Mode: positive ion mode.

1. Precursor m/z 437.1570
(121.0507 30) [C5H5N4+]
(191.0671 13)
(215.0700 8) [C13H11O3+]
(227.0698 8) [C14H11O3+]
(317.1031 5) [C18H13N4O2+]
(335.1134 35) [C18H15N4O3+]
(336.1151 5)
(405.1300 100) [C20H17N6O4+]
(406.1319 9)
(437.1557 20) [C21H21N6O5+ (precursor)]
Assignment: Tentative composition C21H21N6O5+. Confidence 0.50. RT 2.0 min.

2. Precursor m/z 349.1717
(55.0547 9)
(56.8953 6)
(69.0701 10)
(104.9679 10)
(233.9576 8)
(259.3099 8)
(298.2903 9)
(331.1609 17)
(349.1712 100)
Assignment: [M]+ of C23H26OP, probably 5-hydroxypentyl(triphenyl)phosphanium, OCCCCC[P+](c1ccccc1)(c1ccccc1)c1ccccc1. RT 2.1 min.

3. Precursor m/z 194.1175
(58.0656 23) [C3H8N+]
(107.0492 3) [C7H7O+]
(135.0439 63) [C8H7O2+]
(136.0472 3)
(194.1174 100) [C11H16NO2+ (precursor)]
Assignment: [M]+ of C11H16NO2; a weak lead is (4-carboxyphenyl)methyl-trimethylazanium, C[N+](C)(C)Cc1ccc(C(=O)O)cc1 or something close to it. Confidence 0.52. RT 2.1 min.
Structure candidates for C11H16NO2 [M]+, most likely first: (4-carboxyphenyl)methyl-trimethylazanium, C[N+](C)(C)Cc1ccc(C(=O)O)cc1, p=0.35; (3-carboxyphenyl)methyl-trimethylazanium, C[N+](C)(C)Cc1cccc(C(=O)O)c1, p=0.06; none of these, p=0.59

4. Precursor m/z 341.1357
(135.0664 28) [C6H7N4+]
(219.0988 3) [C9H11N6O+]
(257.1031 76) [C13H13N4O2+]
(258.1061 5)
(341.1355 100) [C16H17N6O3+ (precursor)]
Assignment: Likely formula C16H16N6O3 ([M+H]+, ion C16H17N6O3+). Confidence 0.74. RT 2.1 min.
Structure candidates for C16H16N6O3 [M+H]+, most likely first: clathridimine, CN1C(=N)NC(=Nc2nc(Cc3ccc4c(c3)OCO4)cn2C)C1=O, p=0.13; Cc1noc(CNc2ncc(Cc3ccc4c(c3)OCO4)c(N)n2)n1 (in silico), p=0.05; none of these, p=0.82

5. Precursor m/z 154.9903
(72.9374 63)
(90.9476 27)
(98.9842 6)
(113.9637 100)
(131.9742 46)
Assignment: Reads as inorganic or metal-containing ion. Confidence 0.80. RT 2.1 min.

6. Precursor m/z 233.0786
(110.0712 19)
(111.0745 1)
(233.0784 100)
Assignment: Ion formula C11H14NaO4+; adduct and structure open. Another ion of the same compound would help confirm this. RT 2.1 min.

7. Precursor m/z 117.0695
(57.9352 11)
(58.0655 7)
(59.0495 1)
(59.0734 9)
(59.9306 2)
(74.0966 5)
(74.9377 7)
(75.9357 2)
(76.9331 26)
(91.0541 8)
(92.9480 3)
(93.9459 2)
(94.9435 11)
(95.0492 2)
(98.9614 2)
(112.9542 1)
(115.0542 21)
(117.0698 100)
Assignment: Ion formula C9H9+; adduct and structure open. This scan alone may not settle the call. RT 2.2 min.

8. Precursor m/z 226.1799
(55.0547 9) [C4H7+]
(57.0704 9) [C4H9+]
(67.0545 9) [C5H7+]
(69.0701 9) [C5H9+]
(71.0858 5) [C5H11+]
(79.0542 4) [C6H7+]
(81.0699 24) [C6H9+]
(83.0856 27) [C6H11+]
(86.0601 7) [C4H8NO+]
(90.9766 100)
(91.0539 4) [C7H7+]
(93.0699 9) [C7H9+]
(95.0853 22) [C7H11+]
(97.0646 6) [C6H9O+]
(97.1012 18) [C7H13+]
(100.0755 13) [C5H10NO+]
(107.0855 16) [C8H11+]
(109.1011 5) [C8H13+]
(110.0963 4) [C7H12N+]
(111.0802 6) [C7H11O+]
(114.0916 5) [C6H12NO+]
(121.1009 11) [C9H13+]
(124.1115 7) [C8H14N+]
(125.0959 6) [C8H13O+]
(158.9637 8)
(163.1477 26) [C12H19+]
(173.1322 11) [C13H17+]
(180.1745 58) [C12H22N+]
(181.1577 6) [C12H21O+]
(198.1852 5) [C12H24NO+]
(208.1695 7) [C13H22NO+]
(209.1534 10) [C13H21O2+]
(226.1801 66) [C13H24NO2+ (precursor)]
Assignment: Tentative composition C13H24NO2+. Confidence 0.88. RT 2.2 min.

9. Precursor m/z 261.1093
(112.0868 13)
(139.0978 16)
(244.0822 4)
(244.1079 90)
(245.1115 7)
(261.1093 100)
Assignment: Tentative composition C11H13N6O2+. RT 2.2 min.

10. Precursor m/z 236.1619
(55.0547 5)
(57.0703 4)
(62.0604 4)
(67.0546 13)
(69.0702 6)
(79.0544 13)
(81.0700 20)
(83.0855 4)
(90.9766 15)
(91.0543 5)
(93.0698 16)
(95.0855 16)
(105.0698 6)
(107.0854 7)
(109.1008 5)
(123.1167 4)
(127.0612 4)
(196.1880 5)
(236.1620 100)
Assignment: Formula: undetermined. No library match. RT 2.3 min.

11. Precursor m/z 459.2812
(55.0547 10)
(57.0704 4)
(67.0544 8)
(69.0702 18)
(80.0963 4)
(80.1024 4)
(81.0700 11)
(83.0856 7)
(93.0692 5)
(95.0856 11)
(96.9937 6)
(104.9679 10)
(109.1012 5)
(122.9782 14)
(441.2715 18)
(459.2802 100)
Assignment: Neutral losses: H2O to 441.2715. Formula: undetermined. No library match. RT 2.3 min.

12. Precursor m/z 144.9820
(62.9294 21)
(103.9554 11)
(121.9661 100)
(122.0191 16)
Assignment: Reads as inorganic or metal-containing ion. Confidence 0.80. RT 2.3 min.

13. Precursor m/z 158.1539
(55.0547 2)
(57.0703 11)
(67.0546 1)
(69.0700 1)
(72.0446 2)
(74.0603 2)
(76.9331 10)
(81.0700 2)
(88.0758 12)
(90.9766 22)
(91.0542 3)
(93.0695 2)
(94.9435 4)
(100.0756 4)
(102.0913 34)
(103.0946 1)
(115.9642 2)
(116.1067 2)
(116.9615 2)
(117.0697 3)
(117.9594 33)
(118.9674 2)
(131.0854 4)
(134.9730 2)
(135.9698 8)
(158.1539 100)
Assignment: Likely formula C9H19NO ([M+H]+, ion C9H20NO+). RT 2.3 min.

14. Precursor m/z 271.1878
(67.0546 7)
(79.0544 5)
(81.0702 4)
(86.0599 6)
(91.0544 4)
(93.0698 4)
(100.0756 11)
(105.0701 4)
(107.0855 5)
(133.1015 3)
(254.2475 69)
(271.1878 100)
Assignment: Formula: undetermined. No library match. RT 2.4 min.

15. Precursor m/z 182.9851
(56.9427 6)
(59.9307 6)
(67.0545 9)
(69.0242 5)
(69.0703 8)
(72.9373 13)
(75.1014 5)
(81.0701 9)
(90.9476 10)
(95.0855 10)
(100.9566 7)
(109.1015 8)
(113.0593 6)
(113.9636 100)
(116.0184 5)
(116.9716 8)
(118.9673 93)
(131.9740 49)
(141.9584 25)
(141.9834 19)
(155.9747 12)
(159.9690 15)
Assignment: Reads as inorganic or metal-containing ion. Confidence 0.80. RT 2.4 min.

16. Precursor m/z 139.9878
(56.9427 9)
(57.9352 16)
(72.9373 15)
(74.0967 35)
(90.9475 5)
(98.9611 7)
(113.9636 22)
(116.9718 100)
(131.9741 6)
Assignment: Reads as inorganic or metal-containing ion. Confidence 0.80. RT 2.4 min.

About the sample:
MS platform: Q Exactive
Run type: blank
Method: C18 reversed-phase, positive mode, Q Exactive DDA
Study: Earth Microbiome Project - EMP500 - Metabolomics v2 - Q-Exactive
